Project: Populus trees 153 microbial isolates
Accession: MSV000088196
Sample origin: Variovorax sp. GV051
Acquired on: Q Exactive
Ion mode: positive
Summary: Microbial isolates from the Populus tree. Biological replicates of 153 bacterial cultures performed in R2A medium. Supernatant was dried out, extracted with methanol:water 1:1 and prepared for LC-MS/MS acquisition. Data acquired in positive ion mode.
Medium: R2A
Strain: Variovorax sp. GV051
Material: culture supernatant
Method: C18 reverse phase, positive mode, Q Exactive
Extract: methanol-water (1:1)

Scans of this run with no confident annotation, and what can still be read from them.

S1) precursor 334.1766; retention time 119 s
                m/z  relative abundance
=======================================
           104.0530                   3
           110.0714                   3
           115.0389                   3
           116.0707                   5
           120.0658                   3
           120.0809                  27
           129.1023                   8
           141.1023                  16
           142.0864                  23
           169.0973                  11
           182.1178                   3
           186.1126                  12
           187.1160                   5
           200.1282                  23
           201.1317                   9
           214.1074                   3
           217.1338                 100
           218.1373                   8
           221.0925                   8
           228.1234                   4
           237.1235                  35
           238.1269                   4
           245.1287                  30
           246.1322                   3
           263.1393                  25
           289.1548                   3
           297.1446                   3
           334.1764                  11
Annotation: [M+H]+ of C17H23N3O4; a weak lead is Pro-Phe-Ala, CC(NC(=O)C(Cc1ccccc1)NC(=O)C1CCCN1)C(=O)O or something close to it. Likely class: Polypeptides.
Possible structures for C17H23N3O4 [M+H]+ (probability): Pro-Phe-Ala, CC(NC(=O)C(Cc1ccccc1)NC(=O)C1CCCN1)C(=O)O, p=0.40 | none of these, p=0.60
Fragment ions: m/z 334.1764 C17H24N3O4+ (precursor) | m/z 263.1393 C14H19N2O3+ (C3H5NO lost) | m/z 245.1287 C14H17N2O2+ (C3H7NO2 lost) | m/z 237.1235 C12H17N2O3+ (C5H7NO lost) | m/z 221.0925 C11H13N2O3+ | m/z 217.1338 C13H17N2O+ | m/z 200.1282 C10H18NO3+ | m/z 186.1126 C9H16NO3+ | m/z 169.0973 C8H13N2O2+ | m/z 142.0864 C7H12NO2+ | m/z 141.1023 C7H13N2O+ | m/z 116.0707 C5H10NO2+

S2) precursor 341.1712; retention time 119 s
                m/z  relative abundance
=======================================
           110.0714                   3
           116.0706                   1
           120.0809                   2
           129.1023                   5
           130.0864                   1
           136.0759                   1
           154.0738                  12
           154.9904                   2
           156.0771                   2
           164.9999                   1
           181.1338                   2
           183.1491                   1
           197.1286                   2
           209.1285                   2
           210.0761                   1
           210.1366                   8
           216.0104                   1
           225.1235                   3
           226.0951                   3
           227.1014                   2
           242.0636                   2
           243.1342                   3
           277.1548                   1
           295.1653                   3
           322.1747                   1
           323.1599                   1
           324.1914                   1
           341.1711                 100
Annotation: Likely formula C16H24N2O6 ([M+H]+, ion C16H25N2O6+).
Fragment ions: m/z 341.1711 C16H25N2O6+ (precursor) | m/z 323.1599 C16H23N2O5+ (H2O lost) | m/z 295.1653 C15H23N2O4+ (CH2O2 lost) | m/z 277.1548 C15H21N2O3+ (CH2O2 + H2O lost) | m/z 243.1342 C11H19N2O4+ (C5H6O2 lost) | m/z 226.0951 C10H14N2O4+• | m/z 225.1235 C11H17N2O3+ | m/z 210.1366 C11H18N2O2+• | m/z 210.0761 C10H12NO4+ | m/z 209.1285 C11H17N2O2+ | m/z 197.1286 C10H17N2O2+ | m/z 183.1491 C10H19N2O+ | m/z 181.1338 C10H17N2O+ | m/z 154.0738 C7H10N2O2+• | m/z 136.0759 C8H10NO+ | m/z 130.0864 C6H12NO2+ | m/z 116.0706 C5H10NO2+

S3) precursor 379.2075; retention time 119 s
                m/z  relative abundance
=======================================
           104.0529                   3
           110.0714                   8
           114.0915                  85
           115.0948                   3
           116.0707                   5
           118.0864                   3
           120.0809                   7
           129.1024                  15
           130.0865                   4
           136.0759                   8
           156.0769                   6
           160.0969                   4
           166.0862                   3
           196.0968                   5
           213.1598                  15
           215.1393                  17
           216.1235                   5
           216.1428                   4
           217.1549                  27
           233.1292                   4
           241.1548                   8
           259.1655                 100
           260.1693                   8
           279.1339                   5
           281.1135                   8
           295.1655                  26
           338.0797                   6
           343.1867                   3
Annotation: Likely formula C16H30N2O8 ([M+H]+, ion C16H31N2O8+).
Fragment ions: m/z 295.1655 C15H23N2O4+ (CH8O4 lost) | m/z 281.1135 C13H17N2O5+ (C3H14O3 lost) | m/z 279.1339 C14H19N2O4+ | m/z 259.1655 C12H23N2O4+ | m/z 241.1548 C12H21N2O3+ | m/z 217.1549 C10H21N2O3+ | m/z 216.1235 C10H18NO4+ | m/z 215.1393 C10H19N2O3+ | m/z 213.1598 C11H21N2O2+ | m/z 196.0968 C10H14NO3+ | m/z 160.0969 C7H14NO3+ | m/z 136.0759 C8H10NO+ | m/z 116.0707 C5H10NO2+ | m/z 114.0915 C6H12NO+

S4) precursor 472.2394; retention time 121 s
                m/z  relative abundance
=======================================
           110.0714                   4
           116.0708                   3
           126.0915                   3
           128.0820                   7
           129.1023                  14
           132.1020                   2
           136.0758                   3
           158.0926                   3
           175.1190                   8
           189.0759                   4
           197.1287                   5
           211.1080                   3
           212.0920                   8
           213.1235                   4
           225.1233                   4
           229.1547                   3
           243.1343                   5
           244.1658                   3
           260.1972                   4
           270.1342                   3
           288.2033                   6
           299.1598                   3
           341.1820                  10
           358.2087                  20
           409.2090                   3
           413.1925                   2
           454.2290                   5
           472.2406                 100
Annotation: Ion formula probably C20H34N5O8+. This scan alone may not settle the call.
Fragment ions: m/z 472.2406 C20H34N5O8+ (precursor) | m/z 454.2290 C20H32N5O7+ (H2O lost) | m/z 413.1925 C19H29N2O8+ (CH5N3 lost) | m/z 409.2090 C19H29N4O6+ (CH5NO2 lost) | m/z 358.2087 C15H28N5O5+ | m/z 341.1820 C15H25N4O5+ | m/z 299.1598 C14H23N2O5+ | m/z 288.2033 C12H26N5O3+ | m/z 270.1342 C13H20NO5+ | m/z 260.1972 C12H26N3O3+ | m/z 244.1658 C11H22N3O3+ | m/z 243.1343 C11H19N2O4+ | m/z 229.1547 C11H21N2O3+ | m/z 225.1233 C11H17N2O3+ | m/z 213.1235 C10H17N2O3+ | m/z 212.0920 C10H14NO4+ | m/z 211.1080 C10H15N2O3+ | m/z 197.1287 C10H17N2O2+ | m/z 189.0759 C8H13O5+ | m/z 175.1190 C6H15N4O2+ | m/z 158.0926 C6H12N3O2+ | m/z 136.0758 C8H10NO+ | m/z 132.1020 C6H14NO2+ | m/z 128.0820 C5H10N3O+ | m/z 126.0915 C7H12NO+ | m/z 116.0708 C5H10NO2+ | m/z 110.0714 C5H8N3+

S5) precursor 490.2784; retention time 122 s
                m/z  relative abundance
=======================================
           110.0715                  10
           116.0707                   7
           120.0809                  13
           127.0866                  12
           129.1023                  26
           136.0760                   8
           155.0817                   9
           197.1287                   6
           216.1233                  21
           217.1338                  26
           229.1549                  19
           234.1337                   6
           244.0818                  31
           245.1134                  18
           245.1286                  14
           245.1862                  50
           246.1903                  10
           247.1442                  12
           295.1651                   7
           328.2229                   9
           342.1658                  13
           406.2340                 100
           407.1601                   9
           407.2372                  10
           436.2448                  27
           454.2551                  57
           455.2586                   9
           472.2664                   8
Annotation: Ion formula probably C22H40N3O9+. This scan alone may not settle the call.
Fragment ions: m/z 472.2664 C22H38N3O8+ (H2O lost) | m/z 454.2551 C22H36N3O7+ (2 H2O lost) | m/z 436.2448 C22H34N3O6+ (3 H2O lost) | m/z 406.2340 C21H32N3O5+ (CH8O4 lost) | m/z 342.1658 C15H24N3O6+ | m/z 328.2229 C16H30N3O4+ | m/z 295.1651 C15H23N2O4+ | m/z 247.1442 C14H19N2O2+ | m/z 245.1862 C12H25N2O3+ | m/z 245.1286 C14H17N2O2+ | m/z 245.1134 C10H17N2O5+ | m/z 244.0818 C10H14NO6+ | m/z 234.1337 C10H20NO5+ | m/z 229.1549 C11H21N2O3+ | m/z 217.1338 C13H17N2O+ | m/z 216.1233 C10H18NO4+ | m/z 197.1287 C10H17N2O2+ | m/z 155.0817 C7H11N2O2+ | m/z 136.0760 C8H10NO+ | m/z 127.0866 C6H11N2O+ | m/z 116.0707 C5H10NO2+ | m/z 110.0715 C5H8N3+

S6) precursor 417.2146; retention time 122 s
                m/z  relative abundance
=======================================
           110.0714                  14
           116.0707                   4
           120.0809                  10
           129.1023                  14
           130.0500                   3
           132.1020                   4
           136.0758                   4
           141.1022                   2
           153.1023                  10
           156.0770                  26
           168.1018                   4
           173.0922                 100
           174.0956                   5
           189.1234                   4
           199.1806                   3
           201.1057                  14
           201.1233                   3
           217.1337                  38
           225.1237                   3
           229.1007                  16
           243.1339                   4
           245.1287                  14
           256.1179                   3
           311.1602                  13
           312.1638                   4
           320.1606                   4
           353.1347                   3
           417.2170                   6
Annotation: Small ions: 173.0922 C7H13N2O3+, 156.0770 C6H10N3O2+, 153.1023 C8H13N2O+, 110.0714 C5H8N3+. No confident formula. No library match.

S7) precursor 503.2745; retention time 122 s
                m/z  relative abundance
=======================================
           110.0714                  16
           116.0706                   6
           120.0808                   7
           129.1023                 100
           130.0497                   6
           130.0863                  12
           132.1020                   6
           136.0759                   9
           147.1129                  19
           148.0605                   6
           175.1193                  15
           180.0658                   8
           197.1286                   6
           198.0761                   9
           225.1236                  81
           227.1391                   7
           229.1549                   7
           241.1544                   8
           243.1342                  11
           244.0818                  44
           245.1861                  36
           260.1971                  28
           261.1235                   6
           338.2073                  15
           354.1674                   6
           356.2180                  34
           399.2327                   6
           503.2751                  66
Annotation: Small ions: 148.0605 C5H10NO4+, 147.1129 C6H15N2O2+, 136.0759 C8H10NO+, 132.1020 C6H14NO2+, 130.0863 C6H12NO2+, 130.0497 C5H8NO3+, 116.0706 C5H10NO2+, 110.0714 C5H8N3+. No confident formula. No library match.

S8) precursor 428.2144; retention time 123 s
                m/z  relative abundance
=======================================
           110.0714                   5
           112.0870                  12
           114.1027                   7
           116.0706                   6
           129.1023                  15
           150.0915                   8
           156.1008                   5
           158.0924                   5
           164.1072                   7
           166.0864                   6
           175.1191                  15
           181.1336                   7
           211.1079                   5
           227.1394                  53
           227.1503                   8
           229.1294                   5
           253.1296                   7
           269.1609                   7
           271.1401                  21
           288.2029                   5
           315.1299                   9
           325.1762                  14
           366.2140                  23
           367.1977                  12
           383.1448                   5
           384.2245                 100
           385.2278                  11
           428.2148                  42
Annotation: Mass differences fit CO2 to 384.2245. Tentative formulas, best first: C18H30N5O7+ (96% of fragment height). If right, neutral C18H29N5O7, [M+H]+. Under C18H30N5O7+: assigned ions: 384.2245 C17H30N5O5+, 367.1977 C17H27N4O5+, 366.2140 C17H28N5O4+, 325.1762 C16H25N2O5+, 315.1299 C12H19N4O6+, 288.2029 C12H26N5O3+, 271.1401 C11H19N4O4+, 269.1609 C12H21N4O3+, 253.1296 C11H17N4O3+, 229.1294 C9H17N4O3+, 227.1503 C10H19N4O2+, 227.1394 C11H19N2O3+, 211.1079 C10H15N2O3+, 181.1336 C10H17N2O+, 175.1191 C6H15N4O2+, 166.0864 C9H12NO2+, 164.1072 C10H14NO+, 158.0924 C6H12N3O2+, 150.0915 C9H12NO+, 116.0706 C5H10NO2+, 114.1027 C5H12N3+, 112.0870 C5H10N3+, 110.0714 C5H8N3+. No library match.
